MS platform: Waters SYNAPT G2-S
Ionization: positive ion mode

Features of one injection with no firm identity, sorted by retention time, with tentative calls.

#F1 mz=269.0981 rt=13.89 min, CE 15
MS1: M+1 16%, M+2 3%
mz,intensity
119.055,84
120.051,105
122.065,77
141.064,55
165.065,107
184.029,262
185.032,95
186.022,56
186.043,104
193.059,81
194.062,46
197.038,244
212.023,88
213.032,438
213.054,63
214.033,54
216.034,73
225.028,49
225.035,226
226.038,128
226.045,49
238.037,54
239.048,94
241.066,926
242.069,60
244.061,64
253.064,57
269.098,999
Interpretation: Tentative composition C17H17OS+. A better scan would help confirm this.

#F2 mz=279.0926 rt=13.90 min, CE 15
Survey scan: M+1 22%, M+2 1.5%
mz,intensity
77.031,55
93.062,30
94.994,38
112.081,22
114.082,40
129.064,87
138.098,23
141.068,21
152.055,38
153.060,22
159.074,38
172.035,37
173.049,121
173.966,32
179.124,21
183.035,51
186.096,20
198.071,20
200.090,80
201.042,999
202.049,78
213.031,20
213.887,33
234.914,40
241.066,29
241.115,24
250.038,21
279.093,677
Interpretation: Tentatively Triphenylphosphine oxide, O=P(c1ccccc1)(c1ccccc1)c1ccccc1 (C18H15OP, [M+H]+). Much of the strong signal is not assigned to this ion.

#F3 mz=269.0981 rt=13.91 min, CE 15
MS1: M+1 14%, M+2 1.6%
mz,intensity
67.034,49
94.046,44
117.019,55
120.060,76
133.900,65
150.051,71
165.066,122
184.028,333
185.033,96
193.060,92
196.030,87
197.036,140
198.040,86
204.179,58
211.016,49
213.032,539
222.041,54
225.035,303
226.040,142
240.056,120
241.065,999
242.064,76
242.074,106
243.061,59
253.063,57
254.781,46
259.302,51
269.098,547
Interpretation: Tentatively 2,4-Diethyl-thioxanthen-9-one, CCc1cc(CC)c2sc3ccccc3c(=O)c2c1 (C17H16OS, [M+H]+). A better scan would help confirm this. Confidence 0.59.
Candidates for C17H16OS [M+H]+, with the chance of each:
  2,4-Diethyl-thioxanthen-9-one, CCc1cc(CC)c2sc3ccccc3c(=O)c2c1: 59%
  not listed: 41%
Peak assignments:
  269.098 C17H17OS+ (precursor)
  241.065 C15H13OS+ (C2H4 lost)
  225.035 C14H9OS+ (C3H8 lost)

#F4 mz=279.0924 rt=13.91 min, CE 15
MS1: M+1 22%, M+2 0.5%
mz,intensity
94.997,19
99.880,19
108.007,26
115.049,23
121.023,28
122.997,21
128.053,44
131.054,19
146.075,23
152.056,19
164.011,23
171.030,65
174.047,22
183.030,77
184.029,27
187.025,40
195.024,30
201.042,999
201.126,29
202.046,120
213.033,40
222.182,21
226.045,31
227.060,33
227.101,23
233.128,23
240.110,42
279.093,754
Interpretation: [M+H]+ of C18H15OP, probably Triphenylphosphine oxide, O=P(c1ccccc1)(c1ccccc1)c1ccccc1. Much of the strong signal is not assigned to this ion.

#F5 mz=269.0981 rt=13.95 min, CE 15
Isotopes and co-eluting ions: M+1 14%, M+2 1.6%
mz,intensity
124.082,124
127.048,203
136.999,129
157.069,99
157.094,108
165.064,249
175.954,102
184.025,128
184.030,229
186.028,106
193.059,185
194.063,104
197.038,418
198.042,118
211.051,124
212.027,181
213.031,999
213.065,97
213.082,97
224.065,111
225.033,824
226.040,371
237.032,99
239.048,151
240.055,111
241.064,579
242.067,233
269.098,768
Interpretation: Tentative composition C17H17OS+. A better scan would help confirm this. Much of the strong signal is not assigned to this ion.

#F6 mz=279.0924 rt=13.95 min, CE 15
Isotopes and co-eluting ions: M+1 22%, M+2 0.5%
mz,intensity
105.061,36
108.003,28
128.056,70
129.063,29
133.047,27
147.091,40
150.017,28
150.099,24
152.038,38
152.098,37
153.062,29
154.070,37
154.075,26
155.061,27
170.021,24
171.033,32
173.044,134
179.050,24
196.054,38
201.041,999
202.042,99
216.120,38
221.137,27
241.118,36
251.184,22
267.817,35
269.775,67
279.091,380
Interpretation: Tentatively Triphenylphosphine oxide, O=P(c1ccccc1)(c1ccccc1)c1ccccc1 (C18H15OP, [M+H]+). Much of the strong signal is not assigned to this ion.

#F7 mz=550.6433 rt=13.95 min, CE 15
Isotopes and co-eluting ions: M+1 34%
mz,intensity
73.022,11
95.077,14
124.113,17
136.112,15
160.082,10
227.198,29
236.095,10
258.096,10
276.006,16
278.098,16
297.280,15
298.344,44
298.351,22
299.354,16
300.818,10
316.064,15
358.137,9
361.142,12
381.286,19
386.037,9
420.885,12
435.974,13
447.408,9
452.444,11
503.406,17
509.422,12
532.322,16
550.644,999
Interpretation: No confident formula. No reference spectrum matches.

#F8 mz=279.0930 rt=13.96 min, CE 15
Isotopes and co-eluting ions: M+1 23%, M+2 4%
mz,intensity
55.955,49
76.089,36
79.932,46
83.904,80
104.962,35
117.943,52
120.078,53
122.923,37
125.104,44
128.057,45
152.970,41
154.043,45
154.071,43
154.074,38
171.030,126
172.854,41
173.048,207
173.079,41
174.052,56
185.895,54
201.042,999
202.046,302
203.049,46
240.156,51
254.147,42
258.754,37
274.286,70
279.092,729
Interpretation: Tentative composition C18H16OP+. A better scan would help confirm this. Much of the strong signal is not assigned to this ion.

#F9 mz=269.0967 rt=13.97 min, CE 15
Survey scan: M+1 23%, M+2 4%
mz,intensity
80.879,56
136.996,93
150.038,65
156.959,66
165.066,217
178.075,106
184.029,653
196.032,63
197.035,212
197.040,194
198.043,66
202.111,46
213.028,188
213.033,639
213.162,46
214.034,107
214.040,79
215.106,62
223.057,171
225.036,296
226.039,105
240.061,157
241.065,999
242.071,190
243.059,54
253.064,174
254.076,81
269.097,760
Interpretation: Tentatively 2,4-Diethyl-thioxanthen-9-one, CCc1cc(CC)c2sc3ccccc3c(=O)c2c1 (C17H16OS, [M+H]+).

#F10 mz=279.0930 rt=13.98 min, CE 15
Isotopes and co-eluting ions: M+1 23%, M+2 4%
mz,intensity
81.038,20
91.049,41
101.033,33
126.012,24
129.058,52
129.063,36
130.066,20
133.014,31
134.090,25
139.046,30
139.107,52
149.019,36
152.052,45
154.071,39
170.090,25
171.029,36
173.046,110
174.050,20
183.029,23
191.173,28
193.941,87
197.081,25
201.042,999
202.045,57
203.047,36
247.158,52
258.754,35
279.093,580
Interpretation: Ion formula C18H16OP+; adduct and structure open. A better scan would help confirm this. Much of the strong signal is not assigned to this ion.

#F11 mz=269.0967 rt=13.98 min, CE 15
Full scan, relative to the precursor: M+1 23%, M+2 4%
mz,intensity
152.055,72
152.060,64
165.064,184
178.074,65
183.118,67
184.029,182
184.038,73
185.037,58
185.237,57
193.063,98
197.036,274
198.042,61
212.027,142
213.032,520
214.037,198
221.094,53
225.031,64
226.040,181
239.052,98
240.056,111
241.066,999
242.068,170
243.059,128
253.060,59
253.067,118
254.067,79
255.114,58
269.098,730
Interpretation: Likely metal adduct ion. Confidence 0.66.

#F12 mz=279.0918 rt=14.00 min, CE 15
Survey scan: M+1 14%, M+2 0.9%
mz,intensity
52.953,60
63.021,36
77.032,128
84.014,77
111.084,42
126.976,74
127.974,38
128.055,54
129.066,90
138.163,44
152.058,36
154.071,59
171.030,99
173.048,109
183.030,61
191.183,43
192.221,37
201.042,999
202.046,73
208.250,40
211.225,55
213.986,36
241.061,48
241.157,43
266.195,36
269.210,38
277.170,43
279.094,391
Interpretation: Ion formula C18H16OP+; adduct and structure open. Much of the strong signal is not assigned to this ion.

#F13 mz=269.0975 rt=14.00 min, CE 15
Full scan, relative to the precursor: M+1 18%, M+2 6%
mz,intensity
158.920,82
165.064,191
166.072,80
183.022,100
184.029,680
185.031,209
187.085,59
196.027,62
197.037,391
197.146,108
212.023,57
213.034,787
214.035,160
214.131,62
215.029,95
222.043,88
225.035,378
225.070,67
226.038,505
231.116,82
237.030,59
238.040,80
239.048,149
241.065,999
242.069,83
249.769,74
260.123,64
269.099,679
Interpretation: Tentative composition C17H17OS+. A better scan would help confirm this.

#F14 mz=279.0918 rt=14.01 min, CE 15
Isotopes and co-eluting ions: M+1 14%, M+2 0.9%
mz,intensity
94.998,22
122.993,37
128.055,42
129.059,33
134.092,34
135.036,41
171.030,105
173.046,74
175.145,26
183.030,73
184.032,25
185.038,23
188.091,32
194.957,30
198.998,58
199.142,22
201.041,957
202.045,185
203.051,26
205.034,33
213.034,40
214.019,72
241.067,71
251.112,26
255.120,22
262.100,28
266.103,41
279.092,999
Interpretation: [M+H]+ of C18H15OP, probably Triphenylphosphine oxide, O=P(c1ccccc1)(c1ccccc1)c1ccccc1. Much of the strong signal is not assigned to this ion.

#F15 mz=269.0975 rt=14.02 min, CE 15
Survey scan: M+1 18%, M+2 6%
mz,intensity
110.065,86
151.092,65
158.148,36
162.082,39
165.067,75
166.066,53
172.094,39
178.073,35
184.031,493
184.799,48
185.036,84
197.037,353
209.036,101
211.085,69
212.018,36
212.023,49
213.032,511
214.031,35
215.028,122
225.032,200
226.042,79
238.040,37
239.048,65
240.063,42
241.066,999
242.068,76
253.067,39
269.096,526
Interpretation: Tentative composition C17H17OS+. A better scan would help confirm this. Much of the strong signal is not assigned to this ion.

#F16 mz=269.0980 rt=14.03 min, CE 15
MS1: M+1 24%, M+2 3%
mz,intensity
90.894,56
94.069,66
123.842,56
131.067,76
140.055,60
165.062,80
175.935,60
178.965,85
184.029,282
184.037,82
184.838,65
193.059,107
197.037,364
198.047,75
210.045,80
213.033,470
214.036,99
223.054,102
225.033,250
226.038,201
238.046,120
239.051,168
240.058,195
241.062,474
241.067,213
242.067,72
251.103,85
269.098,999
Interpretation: Tentative composition C17H17OS+. A better scan would help confirm this. Much of the strong signal is not assigned to this ion.

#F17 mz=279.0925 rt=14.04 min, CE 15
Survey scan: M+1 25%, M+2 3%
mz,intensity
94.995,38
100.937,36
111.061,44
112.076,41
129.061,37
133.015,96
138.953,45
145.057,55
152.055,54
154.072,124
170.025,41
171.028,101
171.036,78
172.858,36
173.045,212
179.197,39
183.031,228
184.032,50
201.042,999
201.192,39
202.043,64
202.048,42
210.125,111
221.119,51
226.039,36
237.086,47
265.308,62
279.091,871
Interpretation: Ion formula C18H16OP+; adduct and structure open. Much of the strong signal is not assigned to this ion.

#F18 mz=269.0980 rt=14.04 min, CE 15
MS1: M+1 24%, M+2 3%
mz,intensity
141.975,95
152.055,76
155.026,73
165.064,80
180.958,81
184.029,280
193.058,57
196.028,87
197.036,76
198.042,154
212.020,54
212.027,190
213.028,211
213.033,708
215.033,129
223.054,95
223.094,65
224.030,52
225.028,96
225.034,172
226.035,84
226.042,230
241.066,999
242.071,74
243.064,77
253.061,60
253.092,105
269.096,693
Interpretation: Tentatively 2,4-Diethyl-thioxanthen-9-one, CCc1cc(CC)c2sc3ccccc3c(=O)c2c1 (C17H16OS, [M+H]+). Confidence 0.63.
Candidates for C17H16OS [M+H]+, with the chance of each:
  2,4-Diethyl-thioxanthen-9-one, CCc1cc(CC)c2sc3ccccc3c(=O)c2c1: 63%
  1,2-diethylthioxanthen-9-one, CCc1ccc2sc3ccccc3c(=O)c2c1CC: 4%
  not listed: 33%
Peak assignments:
  269.096 C17H17OS+ (precursor)
  241.066 C15H13OS+ (C2H4 lost)
  225.034 C14H9OS+ (C3H8 lost)
  213.033 C13H9OS+ (C4H8 lost)

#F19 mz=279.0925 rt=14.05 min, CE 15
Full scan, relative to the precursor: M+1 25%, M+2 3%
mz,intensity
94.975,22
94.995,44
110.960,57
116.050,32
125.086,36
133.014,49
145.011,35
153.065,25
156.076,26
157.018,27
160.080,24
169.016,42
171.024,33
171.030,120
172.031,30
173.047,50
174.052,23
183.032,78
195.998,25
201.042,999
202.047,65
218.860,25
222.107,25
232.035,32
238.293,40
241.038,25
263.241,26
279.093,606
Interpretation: [M+H]+ of C18H15OP, probably Triphenylphosphine oxide, O=P(c1ccccc1)(c1ccccc1)c1ccccc1. Much of the strong signal is not assigned to this ion.
